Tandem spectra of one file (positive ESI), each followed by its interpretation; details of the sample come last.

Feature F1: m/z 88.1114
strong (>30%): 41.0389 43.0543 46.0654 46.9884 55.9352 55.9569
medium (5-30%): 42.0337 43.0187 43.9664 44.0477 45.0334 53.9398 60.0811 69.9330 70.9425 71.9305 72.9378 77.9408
Likely formula C5H13N ([M+H]+, ion C5H14N+). Much of the strong signal is not assigned to this ion.

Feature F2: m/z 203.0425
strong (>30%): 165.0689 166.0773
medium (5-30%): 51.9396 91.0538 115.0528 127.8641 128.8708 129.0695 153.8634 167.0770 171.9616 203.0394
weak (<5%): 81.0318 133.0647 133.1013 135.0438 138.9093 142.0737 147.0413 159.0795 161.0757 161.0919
Unknown.

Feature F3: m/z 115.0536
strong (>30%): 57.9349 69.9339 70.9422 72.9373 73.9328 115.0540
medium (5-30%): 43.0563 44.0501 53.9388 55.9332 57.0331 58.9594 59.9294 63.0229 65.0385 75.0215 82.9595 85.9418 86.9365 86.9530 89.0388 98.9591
Tentative composition C9H7+. This spectrum alone may not be enough to confirm it. Much of the strong signal is not assigned to this ion.

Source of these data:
Sample origin: Homo sapiens
Mass spectrometer: 6545 Q-TOF LC/MS
Study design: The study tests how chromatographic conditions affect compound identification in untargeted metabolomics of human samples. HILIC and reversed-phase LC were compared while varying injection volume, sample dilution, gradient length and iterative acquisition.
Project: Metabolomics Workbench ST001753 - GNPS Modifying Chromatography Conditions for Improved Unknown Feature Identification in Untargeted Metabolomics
Tags: GNPS
Accession: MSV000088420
